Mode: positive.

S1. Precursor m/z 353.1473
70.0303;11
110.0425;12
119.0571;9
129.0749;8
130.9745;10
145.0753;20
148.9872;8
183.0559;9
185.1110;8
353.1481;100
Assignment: Ion formula probably C18H22N2NaO4+. This scan alone may not settle the call. RT 253 s.

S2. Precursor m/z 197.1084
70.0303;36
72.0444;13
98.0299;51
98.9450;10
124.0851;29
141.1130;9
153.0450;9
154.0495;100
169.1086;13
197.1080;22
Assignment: No formula scored well. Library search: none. RT 321 s.

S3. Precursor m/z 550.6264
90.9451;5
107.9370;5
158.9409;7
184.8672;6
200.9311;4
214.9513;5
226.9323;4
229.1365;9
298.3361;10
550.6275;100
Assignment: Reads as inorganic or metal-containing ion. (p = 0.65). RT 554 s.

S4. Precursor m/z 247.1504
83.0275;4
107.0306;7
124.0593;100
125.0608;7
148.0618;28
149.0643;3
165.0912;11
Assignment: No formula scored well. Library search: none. RT 545 s.

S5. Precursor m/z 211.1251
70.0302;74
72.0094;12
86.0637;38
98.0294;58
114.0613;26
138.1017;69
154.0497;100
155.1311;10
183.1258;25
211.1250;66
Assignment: No formula scored well. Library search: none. RT 280 s.

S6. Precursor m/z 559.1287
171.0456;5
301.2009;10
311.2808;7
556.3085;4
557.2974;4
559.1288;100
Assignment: Ion formula probably C26H25ClN6NaO3S+. This scan alone may not settle the call. RT 373 s.

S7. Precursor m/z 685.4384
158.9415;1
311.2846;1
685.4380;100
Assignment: Likely Tris(2,4-di-tert-butylphenyl)phosphate, CC(C)(C)c1ccc(OP(=O)(Oc2ccc(C(C)(C)C)cc2C(C)(C)C)Oc2ccc(C(C)(C)C)cc2C(C)(C)C)c(C(C)(C)C)c1 (C42H63O4P, [M+Na]+). Another ion of the same compound would help confirm this. (p = 0.72). RT 531 s.

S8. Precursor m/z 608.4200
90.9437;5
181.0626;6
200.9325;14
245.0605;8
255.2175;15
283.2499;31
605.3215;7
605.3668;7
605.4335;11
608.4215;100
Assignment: Ion formula probably C31H64NO6P2+. This scan alone may not settle the call. RT 477 s.

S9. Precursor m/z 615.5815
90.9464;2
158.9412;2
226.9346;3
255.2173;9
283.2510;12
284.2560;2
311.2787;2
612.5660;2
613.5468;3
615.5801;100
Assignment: Ion formula probably C38H76N2NaO2+. This scan alone may not settle the call. RT 532 s.

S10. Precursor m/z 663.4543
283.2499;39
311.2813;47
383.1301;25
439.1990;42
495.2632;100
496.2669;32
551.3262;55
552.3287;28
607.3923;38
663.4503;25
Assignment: Ion formula C42H64O4P+; adduct and structure open. This scan alone may not settle the call. RT 428 s.

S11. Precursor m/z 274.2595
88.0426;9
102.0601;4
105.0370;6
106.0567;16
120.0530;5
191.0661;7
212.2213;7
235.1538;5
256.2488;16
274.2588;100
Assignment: Precursor loses H2O to 256.2488. No formula scored well. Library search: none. RT 255 s.

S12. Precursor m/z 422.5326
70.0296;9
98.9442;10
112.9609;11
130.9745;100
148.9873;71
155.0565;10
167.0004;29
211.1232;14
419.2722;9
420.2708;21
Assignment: Reads as inorganic or metal-containing ion. (p = 0.80). RT 289 s.

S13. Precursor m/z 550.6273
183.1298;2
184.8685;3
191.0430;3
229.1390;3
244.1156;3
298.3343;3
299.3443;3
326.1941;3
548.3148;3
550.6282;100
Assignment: Reads as inorganic or metal-containing ion. This scan alone may not settle the call. (p = 0.77). RT 425 s.

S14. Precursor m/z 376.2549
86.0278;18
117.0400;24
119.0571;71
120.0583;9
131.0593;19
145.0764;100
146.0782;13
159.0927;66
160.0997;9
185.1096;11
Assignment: Fragments with one fitting formula: 145.0764 C9H9N2+. No formula scored well. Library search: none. RT 343 s.

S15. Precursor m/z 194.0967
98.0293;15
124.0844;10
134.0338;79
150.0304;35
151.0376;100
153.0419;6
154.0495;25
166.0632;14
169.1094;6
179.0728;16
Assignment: No formula scored well. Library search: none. RT 264 s.

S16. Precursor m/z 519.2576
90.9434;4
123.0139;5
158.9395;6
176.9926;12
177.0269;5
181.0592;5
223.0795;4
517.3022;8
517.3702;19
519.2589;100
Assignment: Ion formula probably C27H34F3N4O3+. This scan alone may not settle the call. RT 541 s.

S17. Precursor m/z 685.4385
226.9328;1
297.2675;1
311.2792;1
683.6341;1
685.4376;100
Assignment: Ion formula probably C42H63NaO4P+. Another ion of the same compound would help confirm this. RT 535 s.

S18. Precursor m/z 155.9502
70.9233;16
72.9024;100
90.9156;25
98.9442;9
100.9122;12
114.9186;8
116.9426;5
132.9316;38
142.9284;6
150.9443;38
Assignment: Reads as inorganic or metal-containing ion. (p = 0.80). RT 569 s.

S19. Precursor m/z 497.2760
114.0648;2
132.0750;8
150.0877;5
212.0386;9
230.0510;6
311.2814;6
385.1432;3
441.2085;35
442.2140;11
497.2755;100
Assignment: Ion formula probably C26H34N8NaO+. This scan alone may not settle the call. RT 341 s.

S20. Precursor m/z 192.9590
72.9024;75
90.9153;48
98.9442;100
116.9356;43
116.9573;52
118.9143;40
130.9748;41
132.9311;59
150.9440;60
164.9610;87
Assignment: Reads as inorganic or metal-containing ion. (p = 0.80). RT 568 s.

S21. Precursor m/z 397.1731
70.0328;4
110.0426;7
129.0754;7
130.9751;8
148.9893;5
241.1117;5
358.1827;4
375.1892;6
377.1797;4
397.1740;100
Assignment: Ion formula probably C20H26N2NaO5+. This scan alone may not settle the call. RT 277 s.

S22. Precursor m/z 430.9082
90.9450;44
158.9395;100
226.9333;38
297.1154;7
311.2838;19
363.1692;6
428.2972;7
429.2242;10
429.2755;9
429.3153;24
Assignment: Reads as inorganic or metal-containing ion. (p = 0.80). RT 530 s.

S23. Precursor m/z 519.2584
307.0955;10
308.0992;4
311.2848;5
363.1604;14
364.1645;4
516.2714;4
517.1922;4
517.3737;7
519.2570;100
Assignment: Ion formula probably C27H36N4NaO5+. Another ion of the same compound would help confirm this. RT 350 s.

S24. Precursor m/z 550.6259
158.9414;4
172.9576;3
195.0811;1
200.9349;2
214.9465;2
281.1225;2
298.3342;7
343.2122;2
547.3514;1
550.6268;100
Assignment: Reads as inorganic or metal-containing ion. This scan alone may not settle the call. (p = 0.78). RT 513 s.

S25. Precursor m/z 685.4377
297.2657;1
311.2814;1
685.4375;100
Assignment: Ion formula probably C37H67O7P2+. This scan alone may not settle the call. RT 435 s.

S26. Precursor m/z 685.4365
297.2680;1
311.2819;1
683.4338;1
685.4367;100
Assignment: Ion formula probably C37H67O7P2+. This scan alone may not settle the call. RT 437 s.

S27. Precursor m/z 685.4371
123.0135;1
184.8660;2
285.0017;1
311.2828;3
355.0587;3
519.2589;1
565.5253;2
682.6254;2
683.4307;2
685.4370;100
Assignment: Ion formula C42H63NaO4P+; adduct and structure open. Another ion of the same compound would help confirm this. RT 416 s.

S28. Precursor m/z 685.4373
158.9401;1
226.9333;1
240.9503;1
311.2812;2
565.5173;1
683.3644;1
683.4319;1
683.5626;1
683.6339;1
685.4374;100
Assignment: Ion formula C42H63NaO4P+; adduct and structure open. Another ion of the same compound would help confirm this. RT 474 s.

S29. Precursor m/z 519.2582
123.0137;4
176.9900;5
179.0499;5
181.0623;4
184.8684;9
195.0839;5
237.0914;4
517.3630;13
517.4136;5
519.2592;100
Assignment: Ion formula probably C27H34F3N4O3+. This scan alone may not settle the call. RT 468 s.

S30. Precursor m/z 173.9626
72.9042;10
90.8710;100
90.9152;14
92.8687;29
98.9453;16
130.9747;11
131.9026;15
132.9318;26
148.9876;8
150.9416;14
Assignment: Reads as inorganic or metal-containing ion. (p = 0.80). RT 567 s.

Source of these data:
Species: Staphylococcus sp.
Mass spectrometer: impact HD
Extract: SPE HLB, 100% MeOH elution
Setting: human skin isolate
Medium: TSB
Material: culture extract of skin isolate
Data set: Human Skin Microbiome Isolates
Keywords: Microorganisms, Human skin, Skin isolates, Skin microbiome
